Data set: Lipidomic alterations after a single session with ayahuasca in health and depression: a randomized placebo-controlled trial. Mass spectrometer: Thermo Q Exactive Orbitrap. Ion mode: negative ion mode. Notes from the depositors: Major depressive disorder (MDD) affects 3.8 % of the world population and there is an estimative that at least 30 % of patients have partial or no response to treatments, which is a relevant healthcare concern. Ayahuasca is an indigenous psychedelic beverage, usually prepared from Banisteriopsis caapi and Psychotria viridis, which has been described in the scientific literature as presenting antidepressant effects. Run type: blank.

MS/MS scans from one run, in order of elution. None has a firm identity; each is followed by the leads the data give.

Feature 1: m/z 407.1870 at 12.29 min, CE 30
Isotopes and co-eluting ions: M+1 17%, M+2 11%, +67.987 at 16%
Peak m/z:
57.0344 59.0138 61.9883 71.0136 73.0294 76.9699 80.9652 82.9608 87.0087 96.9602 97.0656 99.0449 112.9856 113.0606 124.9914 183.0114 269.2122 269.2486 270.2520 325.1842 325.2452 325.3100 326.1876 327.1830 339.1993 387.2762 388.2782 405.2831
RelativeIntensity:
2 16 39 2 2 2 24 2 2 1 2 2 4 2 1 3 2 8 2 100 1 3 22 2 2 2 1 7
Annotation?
Likely metal adduct ion. Estimated probability 0.52.

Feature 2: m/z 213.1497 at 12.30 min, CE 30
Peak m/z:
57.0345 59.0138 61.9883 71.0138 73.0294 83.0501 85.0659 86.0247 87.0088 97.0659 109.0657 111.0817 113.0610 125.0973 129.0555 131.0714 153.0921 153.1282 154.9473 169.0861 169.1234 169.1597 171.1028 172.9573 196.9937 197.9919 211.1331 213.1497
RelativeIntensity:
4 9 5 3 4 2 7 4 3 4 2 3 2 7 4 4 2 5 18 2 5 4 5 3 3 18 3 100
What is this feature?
Tentative composition C12H21O3-. Estimated probability 0.58. The spectrum may be mixed.
Peak assignments: 57.0345 C3H5O-; 59.0138 C2H3O2-; 71.0138 C3H3O2-; 73.0294 C3H5O2-; 83.0501 C5H7O-; 85.0659 C5H9O-; 87.0088 C3H3O3-; 97.0659 C6H9O-; 109.0657 C7H9O-; 111.0817 C7H11O-; 113.0610 C6H9O2-; 125.0973 C8H13O- (loss of C4H8O2); 129.0555 C6H9O3- (loss of C6H12); 131.0714 C6H11O3- (loss of C6H10); 153.0921 C9H13O2- (loss of C3H8O); 153.1282 C10H17O- (loss of C2H4O2); 169.0861 C9H13O3- (loss of C3H8); 169.1234 C10H17O2- (loss of C2H4O); 169.1597 C11H21O- (loss of CO2); 171.1028 C9H15O3- (loss of C3H6); 213.1497 C12H21O3- (precursor)

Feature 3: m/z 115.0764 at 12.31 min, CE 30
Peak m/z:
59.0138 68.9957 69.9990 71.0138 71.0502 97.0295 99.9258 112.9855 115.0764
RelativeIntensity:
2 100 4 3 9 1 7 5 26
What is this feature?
C6H11O2-; most likely C6H12O2 as [M-H]-. No structure assigned. Much of the strong signal is not assigned to this ion.

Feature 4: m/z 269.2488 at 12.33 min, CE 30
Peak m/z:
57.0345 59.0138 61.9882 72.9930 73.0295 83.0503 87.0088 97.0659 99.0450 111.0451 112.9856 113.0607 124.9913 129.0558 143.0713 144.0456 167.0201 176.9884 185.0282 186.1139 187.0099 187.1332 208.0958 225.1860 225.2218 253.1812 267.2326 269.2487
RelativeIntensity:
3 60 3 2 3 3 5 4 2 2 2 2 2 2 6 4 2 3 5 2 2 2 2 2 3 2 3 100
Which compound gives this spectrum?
C17H33O2-; most likely C17H34O2 as [M-H]-. No structure assigned. Estimated probability 0.88. The spectrum may be mixed.
Candidates for C17H34O2 [M-H]-, with the chance of each: Isopropyl myristate, CCCCCCCCCCCCCC(=O)OC(C)C: 8%; Pentadecyl acetate, CCCCCCCCCCCCCCCOC(C)=O: 3%; something else: 89%
Peak assignments: 57.0345 C3H5O-; 59.0138 C2H3O2-; 73.0295 C3H5O2-; 83.0503 C5H7O-; 97.0659 C6H9O-; 225.2218 C15H29O- (loss of C2H4O); 269.2487 C17H33O2- (precursor)

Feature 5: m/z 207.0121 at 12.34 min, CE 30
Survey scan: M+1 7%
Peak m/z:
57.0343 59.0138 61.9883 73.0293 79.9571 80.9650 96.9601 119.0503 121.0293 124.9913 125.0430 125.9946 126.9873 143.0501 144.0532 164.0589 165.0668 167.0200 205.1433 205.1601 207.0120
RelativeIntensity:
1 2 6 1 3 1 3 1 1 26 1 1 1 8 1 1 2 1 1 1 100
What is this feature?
The ion is C10H7O3S-.

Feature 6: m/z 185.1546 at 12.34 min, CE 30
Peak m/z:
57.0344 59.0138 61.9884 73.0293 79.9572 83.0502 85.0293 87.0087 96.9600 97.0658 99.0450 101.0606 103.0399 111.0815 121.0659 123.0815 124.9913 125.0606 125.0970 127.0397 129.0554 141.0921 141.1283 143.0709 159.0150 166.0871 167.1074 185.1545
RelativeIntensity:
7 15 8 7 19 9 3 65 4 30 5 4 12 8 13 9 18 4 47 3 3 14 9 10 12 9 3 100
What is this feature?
The ion is C11H21O2-. The spectrum may be mixed.

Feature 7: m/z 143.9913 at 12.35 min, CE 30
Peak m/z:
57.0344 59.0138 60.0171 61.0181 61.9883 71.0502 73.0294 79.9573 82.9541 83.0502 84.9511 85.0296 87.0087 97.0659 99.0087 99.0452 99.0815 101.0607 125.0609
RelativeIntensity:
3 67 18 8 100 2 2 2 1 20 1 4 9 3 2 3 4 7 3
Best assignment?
Reads as salt cluster ion (C2H3NO5Na-). Estimated probability 0.97.

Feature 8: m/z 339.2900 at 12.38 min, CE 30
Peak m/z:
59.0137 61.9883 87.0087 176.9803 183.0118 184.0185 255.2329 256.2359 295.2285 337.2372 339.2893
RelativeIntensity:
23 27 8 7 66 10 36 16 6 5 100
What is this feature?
By mass alone: 87.0087 C3H3O3-, 59.0137 C2H3O2-. The spectrum may be mixed.

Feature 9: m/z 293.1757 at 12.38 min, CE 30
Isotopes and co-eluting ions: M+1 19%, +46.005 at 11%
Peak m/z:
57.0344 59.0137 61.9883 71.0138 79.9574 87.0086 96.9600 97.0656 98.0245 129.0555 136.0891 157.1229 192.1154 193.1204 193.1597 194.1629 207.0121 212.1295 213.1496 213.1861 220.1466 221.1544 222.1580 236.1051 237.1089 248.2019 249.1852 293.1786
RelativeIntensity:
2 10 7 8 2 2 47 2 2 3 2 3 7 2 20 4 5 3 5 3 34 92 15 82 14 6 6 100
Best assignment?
By mass alone: 71.0138 C3H3O2-, 59.0137 C2H3O2-.

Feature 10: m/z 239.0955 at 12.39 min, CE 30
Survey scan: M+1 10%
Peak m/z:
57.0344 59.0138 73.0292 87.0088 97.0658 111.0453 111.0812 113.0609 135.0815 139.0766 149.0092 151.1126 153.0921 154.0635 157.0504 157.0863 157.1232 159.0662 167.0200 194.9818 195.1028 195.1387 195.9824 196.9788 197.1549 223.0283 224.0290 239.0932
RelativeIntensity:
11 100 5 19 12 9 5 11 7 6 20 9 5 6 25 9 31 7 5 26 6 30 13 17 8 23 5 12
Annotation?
C12H15O5-; most likely C12H16O5 as [M-H]-. No structure assigned. Estimated probability 0.71.
Peak assignments: 57.0344 C3H5O-; 59.0138 C2H3O2-; 73.0292 C3H5O2-; 87.0088 C3H3O3-; 97.0658 C6H9O-; 111.0453 C6H7O2-; 111.0812 C7H11O-; 113.0609 C6H9O2-; 135.0815 C9H11O-; 139.0766 C8H11O2-; 151.1126 C10H15O- (loss of C2O4); 153.0921 C9H13O2- (loss of C3H2O3); 157.0504 C7H9O4- (loss of C5H6O); 157.0863 C8H13O3- (loss of C4H2O2); 159.0662 C7H11O4- (loss of C5H4O); 195.1028 C11H15O3- (loss of CO2); 239.0932 C12H15O5- (precursor)

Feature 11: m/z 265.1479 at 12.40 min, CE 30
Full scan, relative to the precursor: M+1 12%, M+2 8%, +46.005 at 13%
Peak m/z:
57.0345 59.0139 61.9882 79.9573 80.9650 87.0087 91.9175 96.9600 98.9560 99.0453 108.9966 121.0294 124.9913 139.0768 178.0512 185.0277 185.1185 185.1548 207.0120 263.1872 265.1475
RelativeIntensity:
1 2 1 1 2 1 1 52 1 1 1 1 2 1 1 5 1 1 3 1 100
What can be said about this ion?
[M-H]- of C12H26O4S; a weak lead is Dodecyl sulfate, CCCCCCCCCCCCOS(=O)(=O)O or something close to it. Estimated probability 0.65.
Candidates for C12H26O4S [M-H]-, with the chance of each: Dodecyl sulfate, CCCCCCCCCCCCOS(=O)(=O)O: 65%; decyl ethyl sulfate, CCCCCCCCCCOS(=O)(=O)OCC: 4%; something else: 31%
Peak assignments: 59.0139 C2H3O2-; 80.9650 HO3S-; 96.9600 HO4S-; 265.1475 C12H25O4S- (precursor)

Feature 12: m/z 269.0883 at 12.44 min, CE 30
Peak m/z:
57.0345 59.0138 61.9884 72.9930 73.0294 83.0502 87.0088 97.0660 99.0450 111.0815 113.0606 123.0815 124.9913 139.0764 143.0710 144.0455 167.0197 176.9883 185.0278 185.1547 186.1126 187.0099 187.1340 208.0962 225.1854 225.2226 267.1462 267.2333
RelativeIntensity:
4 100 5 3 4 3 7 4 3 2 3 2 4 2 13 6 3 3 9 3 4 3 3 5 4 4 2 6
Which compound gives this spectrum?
By mass alone: 87.0088 C3H3O3-, 59.0138 C2H3O2-. Candidate ion formulas, none certain: C10H21O4S2- 0.34; C9H17O9- 0.32. The spectrum may be mixed.

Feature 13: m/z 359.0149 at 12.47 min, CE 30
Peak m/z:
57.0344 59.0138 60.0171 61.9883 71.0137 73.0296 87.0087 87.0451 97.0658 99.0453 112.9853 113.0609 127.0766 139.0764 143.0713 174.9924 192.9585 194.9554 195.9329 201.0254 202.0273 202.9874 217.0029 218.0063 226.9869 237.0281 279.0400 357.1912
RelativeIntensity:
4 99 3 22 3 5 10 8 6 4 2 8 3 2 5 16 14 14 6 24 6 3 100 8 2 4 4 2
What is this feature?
By mass alone: 113.0609 C6H9O2-, 97.0658 C6H9O-, 87.0451 C4H7O2-, 87.0087 C3H3O3-, 59.0138 C2H3O2-. The spectrum may be mixed.

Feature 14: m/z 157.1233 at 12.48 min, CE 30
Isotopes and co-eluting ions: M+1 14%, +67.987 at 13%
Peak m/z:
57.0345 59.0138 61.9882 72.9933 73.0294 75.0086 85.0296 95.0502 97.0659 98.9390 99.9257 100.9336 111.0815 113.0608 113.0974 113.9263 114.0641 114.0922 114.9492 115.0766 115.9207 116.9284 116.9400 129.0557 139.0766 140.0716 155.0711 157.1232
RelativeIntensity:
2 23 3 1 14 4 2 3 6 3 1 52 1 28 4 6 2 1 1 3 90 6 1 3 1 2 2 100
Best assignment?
C9H17O2-; most likely C9H18O2 as [M-H]-. No structure assigned.

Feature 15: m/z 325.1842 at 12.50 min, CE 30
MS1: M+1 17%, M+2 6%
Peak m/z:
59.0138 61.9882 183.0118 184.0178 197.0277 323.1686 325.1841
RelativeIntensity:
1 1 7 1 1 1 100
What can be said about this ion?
[M-H]- of C18H30O3S; a weak lead is 4-dodecan-6-ylbenzenesulfonic acid, CCCCCCC(CCCCC)c1ccc(S(=O)(=O)O)cc1 or something close to it. Likely class: Benzene and substituted derivatives. Estimated probability 0.52.
Candidates for C18H30O3S [M-H]-, with the chance of each: 4-dodecan-3-ylbenzenesulfonic acid, CCCCCCCCCC(CC)c1ccc(S(=O)(=O)O)cc1: 30%; 4-dodecan-2-ylbenzenesulfonic acid, CCCCCCCCCCC(C)c1ccc(S(=O)(=O)O)cc1: 9%; 4-dodecan-6-ylbenzenesulfonic acid, CCCCCCC(CCCCC)c1ccc(S(=O)(=O)O)cc1: 3%; 4-(4,6,8-trimethylnonan-3-yl)benzenesulfonic acid, CCC(c1ccc(S(=O)(=O)O)cc1)C(C)CC(C)CC(C)C: 3%; something else: 55%
Peak assignments: 59.0138 C2H3O2-; 183.0118 C8H7O3S-; 197.0277 C9H9O3S-; 325.1841 C18H29O3S- (precursor)

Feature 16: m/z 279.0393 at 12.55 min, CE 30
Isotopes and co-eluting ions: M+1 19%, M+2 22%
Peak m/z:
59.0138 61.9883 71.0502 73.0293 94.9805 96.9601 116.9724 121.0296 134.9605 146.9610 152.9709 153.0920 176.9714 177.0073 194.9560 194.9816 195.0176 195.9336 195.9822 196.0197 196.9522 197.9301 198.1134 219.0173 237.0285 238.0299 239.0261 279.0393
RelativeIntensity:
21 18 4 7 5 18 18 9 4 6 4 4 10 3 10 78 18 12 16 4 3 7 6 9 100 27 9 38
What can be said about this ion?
Precursor loses C2H2O to 237.0285. By mass alone: 73.0293 C3H5O2-, 59.0138 C2H3O2-.

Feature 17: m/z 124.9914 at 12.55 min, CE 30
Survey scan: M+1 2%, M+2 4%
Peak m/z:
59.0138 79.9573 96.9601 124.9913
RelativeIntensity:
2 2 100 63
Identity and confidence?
Likely Ethyl sulfate, CCOS(=O)(=O)O (C2H6O4S, [M-H]-). Likely class: Organic sulfuric acids and derivatives. Estimated probability 0.87.
Candidates for C2H6O4S [M-H]-, with the chance of each: Ethyl sulfate, CCOS(=O)(=O)O: 87%; something else: 13%
Peak assignments: 96.9601 HO4S- hydrogen sulfate; 124.9913 C2H5O4S- (precursor)

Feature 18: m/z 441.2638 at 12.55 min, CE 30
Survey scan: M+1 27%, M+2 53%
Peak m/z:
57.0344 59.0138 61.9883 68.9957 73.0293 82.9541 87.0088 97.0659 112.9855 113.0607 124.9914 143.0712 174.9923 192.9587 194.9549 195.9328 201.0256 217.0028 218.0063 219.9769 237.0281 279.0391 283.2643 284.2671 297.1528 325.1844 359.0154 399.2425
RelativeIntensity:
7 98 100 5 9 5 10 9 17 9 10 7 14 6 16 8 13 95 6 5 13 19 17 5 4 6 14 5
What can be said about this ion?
By mass alone: 143.0712 C7H11O3-, 113.0607 C6H9O2-, 97.0659 C6H9O-, 87.0088 C3H3O3-, 73.0293 C3H5O2-, 59.0138 C2H3O2-, 57.0344 C3H5O-.

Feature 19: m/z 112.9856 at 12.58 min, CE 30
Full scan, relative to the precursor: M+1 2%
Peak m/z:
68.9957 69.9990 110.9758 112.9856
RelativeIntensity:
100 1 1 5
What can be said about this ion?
[M-H]- of C2HF3O2; a weak lead is Trifluoroacetic acid, O=C(O)C(F)(F)F or something close to it. Estimated probability 0.52.
Candidates for C2HF3O2 [M-H]-, with the chance of each: Trifluoroacetic acid, O=C(O)C(F)(F)F: 49%; something else: 51%
Peak assignments: 68.9957 CF3- (loss of CO2); 112.9856 C2F3O2- (precursor)
